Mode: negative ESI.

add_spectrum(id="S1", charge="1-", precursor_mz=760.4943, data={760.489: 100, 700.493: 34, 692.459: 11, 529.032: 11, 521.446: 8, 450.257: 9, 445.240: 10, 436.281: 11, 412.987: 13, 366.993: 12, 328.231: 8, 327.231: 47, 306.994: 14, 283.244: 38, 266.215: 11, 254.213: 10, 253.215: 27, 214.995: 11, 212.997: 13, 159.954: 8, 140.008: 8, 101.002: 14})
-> Best ion formula, uncertain: C43H71NO8P-. RT 11.1 min. Energy setting: 20.

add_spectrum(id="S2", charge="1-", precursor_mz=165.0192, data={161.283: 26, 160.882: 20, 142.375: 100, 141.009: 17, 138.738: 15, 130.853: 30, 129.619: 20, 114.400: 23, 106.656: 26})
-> Ion formula C8H5O4-; adduct and structure open. Much of the strong signal is not assigned to this ion. RT 11.1 min. Energy setting: 20.

add_spectrum(id="S3", charge="1-", precursor_mz=722.4974, data={678.612: 4, 559.989: 2, 508.470: 5, 415.010: 2, 281.249: (8, "C18H33O2-"), 255.234: 13, 254.205: 3, 248.962: 10, 228.202: 3, 227.202: (100, "C14H27O2-"), 224.069: (6, "C7H15NO5P-"), 199.171: 10, 173.044: 3, 168.043: (9, "C4H11NO4P-"), 152.995: 2, 112.985: 2})
-> Probably PC 28:0, C36H72NO8P, as [M+HCOO]-. A better scan would help confirm this. Estimated probability 0.76. RT 11.1 min. Energy setting: 40.

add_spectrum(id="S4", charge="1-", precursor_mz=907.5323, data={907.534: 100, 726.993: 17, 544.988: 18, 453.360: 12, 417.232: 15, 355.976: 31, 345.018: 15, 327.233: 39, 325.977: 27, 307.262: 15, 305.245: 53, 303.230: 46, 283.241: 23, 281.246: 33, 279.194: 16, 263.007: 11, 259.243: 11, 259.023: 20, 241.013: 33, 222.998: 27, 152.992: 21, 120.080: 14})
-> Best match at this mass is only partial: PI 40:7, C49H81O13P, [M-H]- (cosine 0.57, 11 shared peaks). RT 11.2 min. Energy setting: 40.

add_spectrum(id="S5", charge="1-", precursor_mz=824.5448, data={824.550: (15, "precursor"), 785.131: 2, 765.521: 12, 764.609: 3, 764.522: (100, "C43H75NO8P- loss of C2H4O2"), 761.613: 3, 613.065: 6, 593.573: 3, 578.335: 5, 551.505: 3, 531.539: 3, 478.297: 2, 467.005: 3, 329.250: 18, 303.232: (23, "C20H31O2-"), 283.262: 3, 262.991: 2, 253.224: 8, 227.199: 9, 190.049: 3})
-> Ion C45H79NO10P-, likely [M+HCOO]- of C44H78NO8P; structure open. Class: Glycerophospholipids. Estimated probability 0.84. RT 11.3 min. Energy setting: 20.

add_spectrum(id="S6", charge="1-", precursor_mz=1354.7847, data={1354.781: (100, "precursor"), 1336.019: 1, 1334.566: 1, 1275.018: 1, 1231.086: 1, 1077.036: 1, 1063.692: (9, "C59H99O16-"), 1057.017: 1, 984.731: 1, 947.073: 1, 839.706: (1, "C49H95N2O8-"), 797.514: 2, 772.516: 1, 771.542: 1, 745.498: 4, 575.673: 3, 500.029: 2, 405.027: 1, 290.088: (14, "C11H16NO8-"), 255.234: 3, 209.983: 3, 143.023: (2, "C5H5NO4-•")})
-> Best ion formula, uncertain: C65H116N3O26-. Estimated probability 0.58. RT 11.3 min. Energy setting: 40.

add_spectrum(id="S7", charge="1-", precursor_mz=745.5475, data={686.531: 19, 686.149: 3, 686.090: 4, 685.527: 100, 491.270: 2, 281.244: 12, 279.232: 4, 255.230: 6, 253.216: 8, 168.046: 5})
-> Best ion formula, uncertain: C41H77O11-. RT 11.3 min. Energy setting: 20.

add_spectrum(id="S8", charge="1-", precursor_mz=736.4924, data={736.489: (51, "precursor"), 677.015: 6, 676.489: 7, 674.619: 10, 562.997: 5, 539.013: 4, 525.032: 7, 509.008: 8, 503.014: 8, 493.034: 8, 490.994: 5, 473.284: 7, 450.253: 7, 434.168: 5, 432.256: 7, 392.173: 4, 336.803: 7, 329.248: (21, "C22H33O2-"), 304.217: 8, 303.233: 100, 253.217: (76, "C16H29O2-"), 178.025: 5})
-> Ion C41H71NO8P-, likely [M-H]- of C41H72NO8P; structure open. Estimated probability 0.98. RT 11.4 min. Energy setting: 20.

add_spectrum(id="S9", charge="1-", precursor_mz=850.5596, data={850.559: (12, "precursor"), 812.527: 9, 791.545: 35, 790.539: (100, "C45H77NO8P- loss of C2H4O2"), 789.580: 5, 786.008: 12, 766.994: 7, 749.672: 7, 739.052: 7, 627.019: 11, 626.094: 8, 607.035: 5, 540.086: 9, 532.010: 7, 504.993: 6, 430.001: 6, 404.993: 11, 373.105: (6, "C16H22O8P-"), 347.006: 7, 330.253: 11, 329.248: (14, "C22H33O2-"), 253.221: 17})
-> Best ion formula, uncertain: C47H81NO10P-. Estimated probability 0.86. RT 11.4 min. Energy setting: 20.

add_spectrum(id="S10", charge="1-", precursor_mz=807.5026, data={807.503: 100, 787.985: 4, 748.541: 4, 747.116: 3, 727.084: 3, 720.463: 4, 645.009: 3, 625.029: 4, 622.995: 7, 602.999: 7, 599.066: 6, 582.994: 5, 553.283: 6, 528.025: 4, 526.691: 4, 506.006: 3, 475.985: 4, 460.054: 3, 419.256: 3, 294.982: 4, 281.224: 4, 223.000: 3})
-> Best ion formula, uncertain: C41H76O13P-. RT 11.4 min. Energy setting: 20.

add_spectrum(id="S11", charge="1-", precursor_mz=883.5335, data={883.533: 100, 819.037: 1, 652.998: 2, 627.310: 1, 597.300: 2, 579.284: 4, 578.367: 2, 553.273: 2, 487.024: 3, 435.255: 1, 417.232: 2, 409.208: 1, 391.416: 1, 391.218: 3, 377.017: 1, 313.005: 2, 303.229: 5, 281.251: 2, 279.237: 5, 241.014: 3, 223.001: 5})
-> Ion formula C47H80O13P-; adduct and structure open. RT 11.5 min. Energy setting: 20.

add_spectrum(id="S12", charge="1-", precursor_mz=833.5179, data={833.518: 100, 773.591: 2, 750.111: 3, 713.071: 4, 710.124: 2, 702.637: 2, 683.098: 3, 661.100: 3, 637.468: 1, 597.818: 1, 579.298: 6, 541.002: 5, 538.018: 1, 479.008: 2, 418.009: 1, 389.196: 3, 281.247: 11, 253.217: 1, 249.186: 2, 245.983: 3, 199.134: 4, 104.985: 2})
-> Probably PI 34:2, C43H79O13P, as [M-H]-. RT 11.5 min. Energy setting: 20.

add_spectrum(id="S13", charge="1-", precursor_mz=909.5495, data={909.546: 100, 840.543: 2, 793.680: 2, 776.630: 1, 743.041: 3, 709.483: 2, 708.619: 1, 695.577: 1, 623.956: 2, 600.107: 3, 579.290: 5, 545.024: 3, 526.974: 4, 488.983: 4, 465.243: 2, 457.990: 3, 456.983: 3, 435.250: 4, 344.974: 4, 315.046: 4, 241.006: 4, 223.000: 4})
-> Ion C49H82O13P-, likely [M-H]- of C49H83O13P; structure open. RT 11.6 min. Energy setting: 20.

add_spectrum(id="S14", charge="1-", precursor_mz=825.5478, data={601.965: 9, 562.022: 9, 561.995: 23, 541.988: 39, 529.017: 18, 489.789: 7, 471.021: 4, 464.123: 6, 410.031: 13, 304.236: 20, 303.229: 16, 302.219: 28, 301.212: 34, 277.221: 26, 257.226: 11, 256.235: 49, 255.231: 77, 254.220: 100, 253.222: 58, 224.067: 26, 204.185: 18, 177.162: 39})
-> Ion formula C45H79NO10P-; adduct and structure open. The selected precursor is its M+1 isotope peak. RT 11.6 min. Energy setting: 40.

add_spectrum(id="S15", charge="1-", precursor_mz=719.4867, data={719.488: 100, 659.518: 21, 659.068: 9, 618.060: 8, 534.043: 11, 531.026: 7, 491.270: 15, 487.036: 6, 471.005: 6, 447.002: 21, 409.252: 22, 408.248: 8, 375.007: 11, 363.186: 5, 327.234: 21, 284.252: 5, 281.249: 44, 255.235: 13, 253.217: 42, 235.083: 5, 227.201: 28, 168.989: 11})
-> Ion formula C38H72O10P-; adduct and structure open. RT 11.6 min. Energy setting: 20.

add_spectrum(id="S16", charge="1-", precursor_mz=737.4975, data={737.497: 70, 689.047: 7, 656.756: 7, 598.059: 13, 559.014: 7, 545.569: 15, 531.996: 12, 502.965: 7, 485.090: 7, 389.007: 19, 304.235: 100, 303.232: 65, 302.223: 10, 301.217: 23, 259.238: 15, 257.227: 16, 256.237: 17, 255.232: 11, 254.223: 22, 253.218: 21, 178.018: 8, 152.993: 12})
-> Best ion formula, uncertain: C38H74O11P-. Another ion of the same compound would help confirm this. RT 11.6 min. Energy setting: 20.

add_spectrum(id="S17", charge="1-", precursor_mz=760.4943, data={616.986: 7, 479.017: 11, 450.256: 12, 445.981: 7, 335.988: 7, 327.233: 18, 327.206: 16, 283.247: 5, 282.247: 14, 281.248: (10, "C18H33O2-"), 268.238: 59, 255.228: 2, 254.219: 29, 253.216: (100, "C16H29O2-"), 229.195: (21, "C17H25-"), 197.010: 14, 175.147: 5, 152.998: 18, 149.132: 5})
-> Ion C43H71NO8P-, likely [M-H]- of C43H72NO8P; structure open. Class: Glycerophospholipids. Estimated probability 0.75. RT 11.7 min. Energy setting: 40.

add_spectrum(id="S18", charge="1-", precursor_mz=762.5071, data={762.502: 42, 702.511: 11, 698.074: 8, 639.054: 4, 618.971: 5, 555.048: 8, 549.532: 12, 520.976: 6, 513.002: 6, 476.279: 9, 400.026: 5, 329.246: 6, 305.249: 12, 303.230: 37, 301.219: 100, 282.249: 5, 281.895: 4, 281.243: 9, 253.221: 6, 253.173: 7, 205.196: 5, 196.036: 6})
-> Best ion formula, uncertain: C43H73NO8P-. Another ion of the same compound would help confirm this. RT 11.7 min. Energy setting: 20.

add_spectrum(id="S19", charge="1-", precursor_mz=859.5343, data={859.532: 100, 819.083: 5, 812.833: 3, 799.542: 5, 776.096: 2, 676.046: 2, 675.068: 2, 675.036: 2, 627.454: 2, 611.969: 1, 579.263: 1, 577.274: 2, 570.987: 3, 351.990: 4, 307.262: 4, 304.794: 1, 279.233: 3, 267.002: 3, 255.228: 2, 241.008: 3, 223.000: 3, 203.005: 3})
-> Best ion formula, uncertain: C45H80O13P-. RT 11.7 min. Energy setting: 20.

add_spectrum(id="S20", charge="1-", precursor_mz=754.5018, data={736.612: 4, 686.467: 7, 671.034: 10, 655.028: 6, 654.255: 4, 649.610: 5, 611.072: 4, 549.020: 6, 523.017: 11, 510.971: 4, 441.000: 4, 435.007: 8, 428.987: 5, 426.998: 4, 409.997: 6, 303.233: (100, "C20H31O2-"), 280.237: 4, 258.997: 9, 253.218: 37, 214.044: 5, 165.035: 8, 140.012: (29, "C2H7NO4P-")})
-> A weak lead: PS O-35:4, C41H74NO9P, [M-H]-. Estimated probability 0.58. RT 11.7 min. Energy setting: 20.

add_spectrum(id="S21", charge="1-", precursor_mz=712.4921, data={712.493: (51, "precursor"), 667.623: 6, 666.518: 5, 652.042: 7, 488.996: 9, 488.963: 12, 476.280: 39, 457.778: 7, 429.023: 7, 404.993: 9, 378.998: 4, 374.987: 8, 363.003: 14, 319.009: 8, 280.013: 4, 279.232: (100, "C18H31O2-"), 253.217: (72, "C16H29O2-"), 251.199: 7, 249.116: 7, 185.063: 14, 167.071: (19, "C9H11O3-"), 134.989: 12})
-> Best ion formula, uncertain: C39H71NO8P-. Another ion of the same compound would help confirm this. Estimated probability 0.80. RT 11.7 min. Energy setting: 20.

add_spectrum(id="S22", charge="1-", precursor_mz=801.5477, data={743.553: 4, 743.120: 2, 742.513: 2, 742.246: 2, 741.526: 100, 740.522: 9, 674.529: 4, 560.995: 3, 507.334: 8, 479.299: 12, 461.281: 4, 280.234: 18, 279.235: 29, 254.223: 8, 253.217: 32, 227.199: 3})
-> Ion formula C43H79NO10P-; adduct and structure open. The selected precursor is its M+1 isotope peak. RT 11.8 min. Energy setting: 20.

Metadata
Mass spectrometer: Agilent 6560 Ion Mobility
Run type: pooled QC
Method: negative mode, DDA, reversed phase lipidomics
Sample metadata: chromatography: Reversed phase; Thermo Hypersil GOLD aQ (100 x 2.1mm,1.9um); material: Kidney
Project: Hypertonic stress promotes intracellular lipid accumulation via glutamine anaplerosis
